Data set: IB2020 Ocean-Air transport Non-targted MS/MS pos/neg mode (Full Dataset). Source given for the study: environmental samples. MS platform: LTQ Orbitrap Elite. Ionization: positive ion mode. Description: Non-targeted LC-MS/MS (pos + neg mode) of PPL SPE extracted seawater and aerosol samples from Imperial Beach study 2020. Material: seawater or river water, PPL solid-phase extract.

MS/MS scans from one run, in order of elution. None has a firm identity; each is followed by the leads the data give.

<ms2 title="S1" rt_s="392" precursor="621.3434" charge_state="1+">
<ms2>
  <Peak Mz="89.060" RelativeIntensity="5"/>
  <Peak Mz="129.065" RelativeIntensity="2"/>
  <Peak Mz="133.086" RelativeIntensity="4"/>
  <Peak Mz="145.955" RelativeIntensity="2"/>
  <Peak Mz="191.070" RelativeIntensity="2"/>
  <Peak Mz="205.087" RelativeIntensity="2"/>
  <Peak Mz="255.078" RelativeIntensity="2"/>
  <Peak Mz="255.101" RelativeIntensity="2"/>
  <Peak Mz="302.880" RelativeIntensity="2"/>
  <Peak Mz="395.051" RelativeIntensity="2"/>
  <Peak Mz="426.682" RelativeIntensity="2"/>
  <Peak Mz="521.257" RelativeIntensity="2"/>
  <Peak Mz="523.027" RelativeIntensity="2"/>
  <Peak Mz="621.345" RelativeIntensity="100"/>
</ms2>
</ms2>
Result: Composition C28H54NaO13+; not identified further. This ion alone may not settle the call.

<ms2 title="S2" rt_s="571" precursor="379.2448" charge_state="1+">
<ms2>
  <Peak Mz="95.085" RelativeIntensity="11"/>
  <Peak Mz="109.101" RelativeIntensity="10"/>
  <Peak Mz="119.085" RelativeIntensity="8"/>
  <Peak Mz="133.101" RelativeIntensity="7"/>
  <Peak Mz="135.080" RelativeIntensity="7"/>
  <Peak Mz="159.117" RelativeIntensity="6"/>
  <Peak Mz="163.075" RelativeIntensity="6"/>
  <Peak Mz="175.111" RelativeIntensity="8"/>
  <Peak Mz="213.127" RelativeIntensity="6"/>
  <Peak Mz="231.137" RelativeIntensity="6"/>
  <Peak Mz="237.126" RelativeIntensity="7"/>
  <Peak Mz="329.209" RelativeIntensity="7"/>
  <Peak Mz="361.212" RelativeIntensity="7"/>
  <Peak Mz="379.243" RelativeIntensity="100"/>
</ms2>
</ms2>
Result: Tentative composition C20H36NaO5+. This ion alone may not settle the call.

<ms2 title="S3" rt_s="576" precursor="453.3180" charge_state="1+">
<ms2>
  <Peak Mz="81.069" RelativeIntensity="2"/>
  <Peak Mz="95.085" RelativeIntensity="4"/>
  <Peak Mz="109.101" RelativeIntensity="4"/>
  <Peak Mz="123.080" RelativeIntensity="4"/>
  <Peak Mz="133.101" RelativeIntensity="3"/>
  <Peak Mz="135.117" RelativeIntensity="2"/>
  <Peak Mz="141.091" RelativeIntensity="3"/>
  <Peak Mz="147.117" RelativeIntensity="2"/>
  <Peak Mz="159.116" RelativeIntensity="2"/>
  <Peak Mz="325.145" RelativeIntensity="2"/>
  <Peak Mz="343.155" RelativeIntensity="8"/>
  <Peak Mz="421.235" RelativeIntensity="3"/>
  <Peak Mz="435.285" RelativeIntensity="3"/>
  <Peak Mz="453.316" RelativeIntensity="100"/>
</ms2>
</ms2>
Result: Fragments with one fitting formula: 159.116 C12H15+, 135.117 C10H15+, 133.101 C10H13+, 123.080 C8H11O+, 109.101 C8H13+, 95.085 C7H11+, 81.069 C6H9+.

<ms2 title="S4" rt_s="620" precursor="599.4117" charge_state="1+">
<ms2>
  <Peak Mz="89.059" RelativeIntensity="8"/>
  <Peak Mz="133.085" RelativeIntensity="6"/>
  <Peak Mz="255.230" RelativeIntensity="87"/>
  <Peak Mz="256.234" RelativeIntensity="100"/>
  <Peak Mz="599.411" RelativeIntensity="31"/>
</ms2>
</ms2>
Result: Composition C31H60NaO9+; not identified further. This ion alone may not settle the call.

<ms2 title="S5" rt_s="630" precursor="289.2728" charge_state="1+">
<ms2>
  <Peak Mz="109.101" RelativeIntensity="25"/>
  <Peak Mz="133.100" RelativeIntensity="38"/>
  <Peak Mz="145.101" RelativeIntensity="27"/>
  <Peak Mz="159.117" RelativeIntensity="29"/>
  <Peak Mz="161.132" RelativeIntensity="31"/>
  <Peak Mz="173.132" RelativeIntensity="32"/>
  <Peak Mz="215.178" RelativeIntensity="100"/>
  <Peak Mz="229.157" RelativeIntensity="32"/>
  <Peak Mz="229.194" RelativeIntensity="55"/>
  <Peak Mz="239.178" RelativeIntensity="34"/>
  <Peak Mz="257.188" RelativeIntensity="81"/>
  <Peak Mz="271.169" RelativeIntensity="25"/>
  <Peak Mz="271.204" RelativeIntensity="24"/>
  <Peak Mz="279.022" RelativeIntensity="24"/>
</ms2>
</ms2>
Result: Tentative composition C17H37O3+. The call may need more than this one scan.

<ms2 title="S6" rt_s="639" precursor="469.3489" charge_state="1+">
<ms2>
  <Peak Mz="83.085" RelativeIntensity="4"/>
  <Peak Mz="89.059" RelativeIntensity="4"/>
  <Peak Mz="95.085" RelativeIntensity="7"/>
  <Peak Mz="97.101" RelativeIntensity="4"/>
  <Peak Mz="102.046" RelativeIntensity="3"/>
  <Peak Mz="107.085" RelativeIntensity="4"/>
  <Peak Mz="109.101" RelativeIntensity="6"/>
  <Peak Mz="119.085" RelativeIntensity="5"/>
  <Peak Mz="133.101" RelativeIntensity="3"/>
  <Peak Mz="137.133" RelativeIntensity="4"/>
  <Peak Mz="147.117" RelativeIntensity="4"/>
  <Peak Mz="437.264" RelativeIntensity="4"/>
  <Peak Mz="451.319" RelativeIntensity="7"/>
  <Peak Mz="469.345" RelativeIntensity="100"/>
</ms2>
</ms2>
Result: Fragments with one fitting formula: 133.101 C10H13+, 119.085 C9H11+, 109.101 C8H13+, 107.085 C8H11+, 97.101 C7H13+, 95.085 C7H11+, 89.059 C4H9O2+, 83.085 C6H11+. Possible markers: 89.059 (polyethylene glycol unit).
